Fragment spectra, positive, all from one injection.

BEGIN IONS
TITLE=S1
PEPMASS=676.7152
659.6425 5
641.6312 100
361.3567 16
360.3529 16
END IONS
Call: Reads as inorganic or metal-containing ion. (p = 0.80). Elutes at 9.2 min.

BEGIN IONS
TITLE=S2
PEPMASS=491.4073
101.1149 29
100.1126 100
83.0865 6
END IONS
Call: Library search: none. No confident formula. Low-mass fragments fit 100.1126 C6H14N+, 83.0865 C6H11+. Elutes at 16.6 min.

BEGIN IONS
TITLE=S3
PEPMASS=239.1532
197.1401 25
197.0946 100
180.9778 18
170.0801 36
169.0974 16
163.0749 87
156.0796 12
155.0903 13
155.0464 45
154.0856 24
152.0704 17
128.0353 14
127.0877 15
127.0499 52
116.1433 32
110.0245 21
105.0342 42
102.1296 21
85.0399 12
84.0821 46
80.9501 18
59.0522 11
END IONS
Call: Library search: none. No confident formula. Low-mass fragments fit 116.1433 C7H18N+. Elutes at 14.7 min.

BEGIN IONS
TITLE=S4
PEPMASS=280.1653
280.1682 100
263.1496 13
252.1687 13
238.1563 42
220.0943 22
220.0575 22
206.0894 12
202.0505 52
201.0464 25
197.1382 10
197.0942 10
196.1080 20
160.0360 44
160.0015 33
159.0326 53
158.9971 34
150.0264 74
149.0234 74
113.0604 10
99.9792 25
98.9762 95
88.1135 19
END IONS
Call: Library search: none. No confident formula. Neutral losses: C2H2O to 238.1563. Low-mass fragments fit 113.0604 C6H9O2+. Elutes at 15.9 min.

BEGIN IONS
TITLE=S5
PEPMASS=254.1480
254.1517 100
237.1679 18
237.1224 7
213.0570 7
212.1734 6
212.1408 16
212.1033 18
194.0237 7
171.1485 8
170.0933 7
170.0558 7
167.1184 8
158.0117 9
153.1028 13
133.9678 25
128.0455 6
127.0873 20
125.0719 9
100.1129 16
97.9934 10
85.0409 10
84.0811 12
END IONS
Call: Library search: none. No confident formula. Neutral losses: NH3 to 237.1224. Low-mass fragments fit 170.0558 C6H8N3O3+, 127.0873 C6H11N2O+, 100.1129 C6H14N+, 84.0811 C5H10N+. Commonly read as 84.0811 (lysine or pipecolate immonium), though other structures fit. Elutes at 15.7 min.

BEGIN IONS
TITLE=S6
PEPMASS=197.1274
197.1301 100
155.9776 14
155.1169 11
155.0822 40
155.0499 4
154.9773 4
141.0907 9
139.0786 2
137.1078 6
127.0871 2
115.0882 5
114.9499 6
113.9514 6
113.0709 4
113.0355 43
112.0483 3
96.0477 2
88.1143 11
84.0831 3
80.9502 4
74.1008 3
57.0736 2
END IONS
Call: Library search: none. No confident formula. Neutral losses: C2H2O to 155.1169. Low-mass fragments fit 137.1078 C8H13N2+, 127.0871 C6H11N2O+, 113.0709 C5H9N2O+. Elutes at 12.8 min.

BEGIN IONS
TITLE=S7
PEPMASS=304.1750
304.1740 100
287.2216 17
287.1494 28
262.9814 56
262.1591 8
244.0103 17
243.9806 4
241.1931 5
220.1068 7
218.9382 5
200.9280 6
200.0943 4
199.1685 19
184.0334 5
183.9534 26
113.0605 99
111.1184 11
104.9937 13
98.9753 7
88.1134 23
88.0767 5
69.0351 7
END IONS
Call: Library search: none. No confident formula. Neutral losses: NH3 to 287.1494. Low-mass fragments fit 113.0605 C6H9O2+. Elutes at 17.3 min.

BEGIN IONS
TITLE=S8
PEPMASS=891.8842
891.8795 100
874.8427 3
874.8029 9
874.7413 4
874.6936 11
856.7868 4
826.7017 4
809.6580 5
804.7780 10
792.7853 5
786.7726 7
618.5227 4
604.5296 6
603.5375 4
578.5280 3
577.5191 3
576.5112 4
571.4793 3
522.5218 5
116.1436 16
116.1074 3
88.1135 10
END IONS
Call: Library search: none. No confident formula. Low-mass fragments fit 116.1436 C7H18N+, 116.1074 C6H14NO+. Elutes at 9.8 min.

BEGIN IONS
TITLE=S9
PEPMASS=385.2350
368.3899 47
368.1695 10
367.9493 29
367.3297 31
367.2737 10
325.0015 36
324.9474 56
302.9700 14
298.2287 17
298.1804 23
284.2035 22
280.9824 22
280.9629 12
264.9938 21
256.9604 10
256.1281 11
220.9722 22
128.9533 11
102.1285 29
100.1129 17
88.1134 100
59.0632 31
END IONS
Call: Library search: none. No confident formula. Low-mass fragments fit 102.1285 C6H16N+, 100.1129 C6H14N+. Elutes at 14.8 min.

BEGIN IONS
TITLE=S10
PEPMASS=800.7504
783.6475 10
782.7351 100 C52H96NO3+ (loss of H2O)
718.5977 29
599.5037 33
571.4673 5
561.4896 10 C36H65O4+
547.4684 5
545.4567 4 C35H61O4+
543.4384 6
522.5209 5
505.4234 11 C32H57O4+
503.4066 5
502.4944 15
481.4264 15 C30H57O4+
479.4067 18
264.2687 13 C18H34N+
236.2350 4
184.0733 13 C9H12O4+•
END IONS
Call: C52H98NO4+; most likely C52H97NO4 as [M+H]+. No structure assigned. A better scan would help confirm this. (p = 0.81). Elutes at 9.4 min.
Chance of each structure for C52H97NO4 [M+H]+: CCCCCC=CCC=CCCCCCCCC(=O)OCC(NC(=O)CCCCCCCCCCCCCCC)C(O)C=CCCCCCCCCCCCCC (in silico) (0.14); other (0.86)

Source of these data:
Sample origin: Homo sapiens
Treatment: peak exercise
Clinical group: healthy control
Method: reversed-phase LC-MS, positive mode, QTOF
Material: plasma
Project: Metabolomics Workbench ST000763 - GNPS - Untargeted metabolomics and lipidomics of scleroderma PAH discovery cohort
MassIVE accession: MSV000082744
